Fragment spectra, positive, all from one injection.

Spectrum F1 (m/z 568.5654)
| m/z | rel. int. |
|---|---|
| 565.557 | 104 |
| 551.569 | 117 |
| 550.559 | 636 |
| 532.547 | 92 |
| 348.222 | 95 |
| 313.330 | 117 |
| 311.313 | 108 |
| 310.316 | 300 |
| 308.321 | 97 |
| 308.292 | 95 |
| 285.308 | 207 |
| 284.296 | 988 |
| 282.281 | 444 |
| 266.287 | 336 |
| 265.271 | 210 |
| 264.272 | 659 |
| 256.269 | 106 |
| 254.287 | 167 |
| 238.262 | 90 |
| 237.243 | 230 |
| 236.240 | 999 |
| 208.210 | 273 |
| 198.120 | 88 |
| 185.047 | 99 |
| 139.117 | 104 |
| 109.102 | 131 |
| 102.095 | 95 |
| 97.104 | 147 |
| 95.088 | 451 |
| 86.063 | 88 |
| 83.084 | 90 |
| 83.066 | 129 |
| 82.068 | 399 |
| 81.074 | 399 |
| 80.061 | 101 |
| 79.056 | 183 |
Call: Composition C36H74NO3+; not identified further. tR 427 s.

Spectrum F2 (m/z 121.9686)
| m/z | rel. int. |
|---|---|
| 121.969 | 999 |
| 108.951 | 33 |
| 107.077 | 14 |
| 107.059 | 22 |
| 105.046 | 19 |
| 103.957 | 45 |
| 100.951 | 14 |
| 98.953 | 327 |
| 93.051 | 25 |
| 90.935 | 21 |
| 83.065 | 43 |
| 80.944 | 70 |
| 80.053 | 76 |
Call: Reads as inorganic or metal-containing ion. (p = 0.80). tR 441 s.

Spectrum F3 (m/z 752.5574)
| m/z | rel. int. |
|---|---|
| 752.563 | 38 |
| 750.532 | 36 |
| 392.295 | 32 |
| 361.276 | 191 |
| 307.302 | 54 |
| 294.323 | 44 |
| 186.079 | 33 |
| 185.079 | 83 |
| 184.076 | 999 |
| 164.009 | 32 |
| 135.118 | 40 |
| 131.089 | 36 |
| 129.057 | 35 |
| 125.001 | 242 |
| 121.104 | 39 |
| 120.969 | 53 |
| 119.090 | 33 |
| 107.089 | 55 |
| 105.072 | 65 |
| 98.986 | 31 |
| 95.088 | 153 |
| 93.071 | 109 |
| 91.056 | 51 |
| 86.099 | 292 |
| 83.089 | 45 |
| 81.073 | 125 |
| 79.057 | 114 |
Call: Best ion formula, uncertain: C43H79NO7P+. This scan alone may not settle the call. (p = 0.75). tR 401 s.
Peak formulas, by exact mass: 752.563: precursor | 361.276: C23H37O3+ | 307.302: C21H39O+ | 184.076: C12H10NO+ | 125.001: C2H6O4P+ | 120.969: C2H2O4P+ | 93.071: C7H9+

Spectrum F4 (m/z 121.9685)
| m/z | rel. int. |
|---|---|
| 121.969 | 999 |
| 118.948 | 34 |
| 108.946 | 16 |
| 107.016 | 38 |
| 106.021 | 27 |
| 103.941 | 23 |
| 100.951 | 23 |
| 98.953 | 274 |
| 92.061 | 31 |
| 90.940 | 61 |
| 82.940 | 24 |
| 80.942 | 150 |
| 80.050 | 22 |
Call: Reads as inorganic or metal-containing ion. (p = 0.80). tR 409 s.

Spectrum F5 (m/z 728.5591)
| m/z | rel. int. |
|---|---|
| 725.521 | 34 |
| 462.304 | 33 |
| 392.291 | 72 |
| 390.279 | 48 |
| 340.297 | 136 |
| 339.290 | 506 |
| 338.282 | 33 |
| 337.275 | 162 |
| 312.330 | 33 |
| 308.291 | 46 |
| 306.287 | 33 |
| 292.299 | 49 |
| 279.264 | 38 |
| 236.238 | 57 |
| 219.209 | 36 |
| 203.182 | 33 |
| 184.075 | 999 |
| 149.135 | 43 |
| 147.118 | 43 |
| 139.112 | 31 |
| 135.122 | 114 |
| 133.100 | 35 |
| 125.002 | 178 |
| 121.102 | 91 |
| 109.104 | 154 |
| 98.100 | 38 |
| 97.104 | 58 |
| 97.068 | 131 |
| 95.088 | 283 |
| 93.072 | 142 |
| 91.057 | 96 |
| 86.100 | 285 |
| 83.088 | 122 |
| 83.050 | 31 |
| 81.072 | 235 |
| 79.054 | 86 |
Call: Best ion formula, uncertain: C41H79NO7P+. (p = 0.88). tR 431 s.
Peak formulas, by exact mass: 392.291: C20H43NO4P+ | 339.290: C21H39O3+ | 337.275: C21H37O3+ | 292.299: C20H38N+ | 236.238: C16H30N+ | 147.118: C11H15+ | 121.102: C9H13+ | 79.054: C6H7+

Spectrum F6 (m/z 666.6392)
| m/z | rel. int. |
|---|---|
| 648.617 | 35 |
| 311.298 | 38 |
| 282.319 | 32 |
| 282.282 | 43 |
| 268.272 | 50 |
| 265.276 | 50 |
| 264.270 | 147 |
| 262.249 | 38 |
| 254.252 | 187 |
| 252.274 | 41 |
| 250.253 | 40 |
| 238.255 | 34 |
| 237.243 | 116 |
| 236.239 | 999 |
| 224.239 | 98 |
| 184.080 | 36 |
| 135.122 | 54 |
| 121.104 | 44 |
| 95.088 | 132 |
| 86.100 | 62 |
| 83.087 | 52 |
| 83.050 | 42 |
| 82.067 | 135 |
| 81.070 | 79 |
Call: Likely formula C42H83NO4 ([M+H]+, ion C42H84NO4+). (p = 0.93). tR 443 s.
Peak formulas, by exact mass: 264.270: C18H34N+ | 250.253: C17H32N+ | 236.239: C16H30N+ | 224.239: C15H30N+ | 83.087: C6H11+ | 83.050: C5H7O+ | 81.070: C6H9+

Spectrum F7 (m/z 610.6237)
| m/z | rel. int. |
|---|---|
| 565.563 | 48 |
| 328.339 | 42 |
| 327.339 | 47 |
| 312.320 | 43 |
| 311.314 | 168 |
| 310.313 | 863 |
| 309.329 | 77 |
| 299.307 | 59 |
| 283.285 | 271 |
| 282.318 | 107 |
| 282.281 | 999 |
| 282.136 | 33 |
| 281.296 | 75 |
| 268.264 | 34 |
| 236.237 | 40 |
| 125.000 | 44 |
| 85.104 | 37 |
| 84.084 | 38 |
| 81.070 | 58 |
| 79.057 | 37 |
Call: Best ion formula, uncertain: C38H80N3O2+. This ion alone may not settle the call. (p = 0.77). tR 438 s.
Peak formulas, by exact mass: 565.563: C36H73N2O2+ | 327.339: C20H43N2O+ | 310.313: C20H40NO+ | 309.329: C20H41N2+ | 299.307: C18H39N2O+ | 282.318: C19H40N+ | 282.281: C18H36NO+ | 281.296: C18H37N2+ | 236.237: C16H30N+ | 81.070: C6H9+

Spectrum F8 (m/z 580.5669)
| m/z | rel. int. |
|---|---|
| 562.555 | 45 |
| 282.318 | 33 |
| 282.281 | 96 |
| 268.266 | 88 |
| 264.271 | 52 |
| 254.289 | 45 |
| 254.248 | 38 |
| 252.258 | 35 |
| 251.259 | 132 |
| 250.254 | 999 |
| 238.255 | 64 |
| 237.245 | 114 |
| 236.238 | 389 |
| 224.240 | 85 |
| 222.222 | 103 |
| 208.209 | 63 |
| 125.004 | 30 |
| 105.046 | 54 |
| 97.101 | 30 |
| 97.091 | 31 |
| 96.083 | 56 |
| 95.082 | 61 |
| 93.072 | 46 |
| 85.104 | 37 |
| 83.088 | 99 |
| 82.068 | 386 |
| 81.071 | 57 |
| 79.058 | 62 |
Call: Likely formula C37H73NO3 ([M+H]+, ion C37H74NO3+). (p = 0.95). tR 433 s.
Peak formulas, by exact mass: 562.555: C37H72NO2+ | 282.281: C18H36NO+ | 268.266: C17H34NO+ | 264.271: C18H34N+ | 250.254: C17H32N+ | 238.255: C16H32N+ | 236.238: C16H30N+ | 224.240: C15H30N+ | 222.222: C15H28N+ | 81.071: C6H9+

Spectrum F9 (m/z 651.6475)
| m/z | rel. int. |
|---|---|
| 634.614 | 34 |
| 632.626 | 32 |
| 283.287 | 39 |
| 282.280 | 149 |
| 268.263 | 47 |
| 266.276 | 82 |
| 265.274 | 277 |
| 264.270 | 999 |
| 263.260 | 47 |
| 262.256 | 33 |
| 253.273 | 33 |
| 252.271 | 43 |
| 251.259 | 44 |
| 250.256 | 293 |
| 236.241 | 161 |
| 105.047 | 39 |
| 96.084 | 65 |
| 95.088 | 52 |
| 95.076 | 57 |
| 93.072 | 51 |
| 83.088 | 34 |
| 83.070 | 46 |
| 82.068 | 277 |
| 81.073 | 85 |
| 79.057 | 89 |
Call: A weak lead: Cer 42:1;O2, C42H83NO3, [M+H]+. The selected precursor is its M+1 isotope peak. (p = 0.67). tR 456 s.

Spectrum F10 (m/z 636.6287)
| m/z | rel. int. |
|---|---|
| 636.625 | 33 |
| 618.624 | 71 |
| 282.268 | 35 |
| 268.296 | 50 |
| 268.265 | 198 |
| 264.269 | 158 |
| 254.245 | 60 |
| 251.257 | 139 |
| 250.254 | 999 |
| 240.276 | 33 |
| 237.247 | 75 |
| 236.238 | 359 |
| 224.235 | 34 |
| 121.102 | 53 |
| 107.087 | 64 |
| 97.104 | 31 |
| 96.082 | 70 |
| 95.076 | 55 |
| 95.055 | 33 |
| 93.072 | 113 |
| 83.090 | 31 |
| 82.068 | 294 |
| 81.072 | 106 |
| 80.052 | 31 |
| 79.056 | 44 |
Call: Likely formula C41H81NO3 ([M+H]+, ion C41H82NO3+). (p = 0.88). tR 448 s.
Peak formulas, by exact mass: 636.625: precursor | 618.624: C41H80NO2+ | 268.265: C17H34NO+ | 264.269: C18H34N+ | 250.254: C17H32N+ | 236.238: C16H30N+ | 121.102: C9H13+ | 96.082: C6H10N+ | 79.056: C6H7+

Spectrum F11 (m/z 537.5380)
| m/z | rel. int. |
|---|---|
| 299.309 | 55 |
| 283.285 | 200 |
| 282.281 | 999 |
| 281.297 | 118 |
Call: Tentatively N-[2-(hexadecanoylamino)ethyl]hexadecanamide, CCCCCCCCCCCCCCCC(=O)NCCNC(=O)CCCCCCCCCCCCCCC or a related isomer (C34H68N2O2, [M+H]+). (p = 0.68). tR 401 s.
Structure candidates for C34H68N2O2 [M+H]+, most likely first: N-[2-(hexadecanoylamino)ethyl]hexadecanamide, CCCCCCCCCCCCCCCC(=O)NCCNC(=O)CCCCCCCCCCCCCCC, p=0.68 | something else, p=0.32
Peak formulas, by exact mass: 299.309: C18H39N2O+ | 282.281: C18H36NO+ | 281.297: C18H37N2+

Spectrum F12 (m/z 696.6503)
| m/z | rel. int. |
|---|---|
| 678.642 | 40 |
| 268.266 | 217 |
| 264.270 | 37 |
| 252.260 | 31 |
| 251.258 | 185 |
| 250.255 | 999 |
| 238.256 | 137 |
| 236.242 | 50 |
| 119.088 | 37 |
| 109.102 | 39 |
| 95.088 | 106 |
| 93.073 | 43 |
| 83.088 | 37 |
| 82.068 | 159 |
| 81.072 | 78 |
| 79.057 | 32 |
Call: Likely formula C43H85NO5 ([M+H]+, ion C43H86NO5+). Class: Sphingolipids. (p = 0.85). tR 425 s.
Peak formulas, by exact mass: 678.642: C43H84NO4+ | 268.266: C17H34NO+ | 250.255: C17H32N+

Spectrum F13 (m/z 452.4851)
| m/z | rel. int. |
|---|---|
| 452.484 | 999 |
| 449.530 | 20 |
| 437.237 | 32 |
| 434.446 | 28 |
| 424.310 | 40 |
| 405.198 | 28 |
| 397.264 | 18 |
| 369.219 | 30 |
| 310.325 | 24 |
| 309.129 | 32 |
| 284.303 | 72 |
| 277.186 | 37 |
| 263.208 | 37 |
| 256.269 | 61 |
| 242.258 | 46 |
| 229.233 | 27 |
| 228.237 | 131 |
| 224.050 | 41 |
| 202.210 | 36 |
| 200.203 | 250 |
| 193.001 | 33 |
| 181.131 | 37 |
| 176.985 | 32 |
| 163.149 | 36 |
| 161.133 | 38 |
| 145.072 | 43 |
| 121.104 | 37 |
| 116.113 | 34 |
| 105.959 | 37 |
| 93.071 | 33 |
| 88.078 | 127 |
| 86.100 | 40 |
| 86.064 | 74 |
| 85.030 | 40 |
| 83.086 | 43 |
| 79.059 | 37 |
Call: Best ion formula, uncertain: C30H62NO+. This scan alone may not settle the call. tR 430 s.

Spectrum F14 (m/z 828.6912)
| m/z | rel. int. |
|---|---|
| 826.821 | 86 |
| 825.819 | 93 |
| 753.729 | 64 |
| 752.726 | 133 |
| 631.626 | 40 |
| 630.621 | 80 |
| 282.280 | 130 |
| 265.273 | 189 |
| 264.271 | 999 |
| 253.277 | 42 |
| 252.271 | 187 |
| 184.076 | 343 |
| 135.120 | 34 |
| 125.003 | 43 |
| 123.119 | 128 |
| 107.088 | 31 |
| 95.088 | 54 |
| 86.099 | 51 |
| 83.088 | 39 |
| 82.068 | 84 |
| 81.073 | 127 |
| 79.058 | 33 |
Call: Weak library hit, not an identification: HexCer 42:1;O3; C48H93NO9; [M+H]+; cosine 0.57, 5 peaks. tR 440 s.

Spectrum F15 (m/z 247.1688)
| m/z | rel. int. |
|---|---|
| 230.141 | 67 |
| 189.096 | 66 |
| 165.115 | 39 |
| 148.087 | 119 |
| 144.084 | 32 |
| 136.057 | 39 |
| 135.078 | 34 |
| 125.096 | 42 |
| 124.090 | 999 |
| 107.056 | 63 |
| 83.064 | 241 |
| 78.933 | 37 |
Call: Best ion formula, uncertain: C12H19N6+. This spectrum alone may not be enough to confirm it. Some main peaks are unassigned, so the spectrum may be mixed. tR 425 s.

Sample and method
MS platform: maXis
Study design: Mice were infected with Leishmania major in the footpad, and infected and uninfected footpad tissue was collected to profile host metabolite changes in cutaneous leishmaniasis. Tissue was extracted with aqueous and organic solvents and analysed by untargeted LC-MS/MS.
Sample: run type: pooled QC
Study: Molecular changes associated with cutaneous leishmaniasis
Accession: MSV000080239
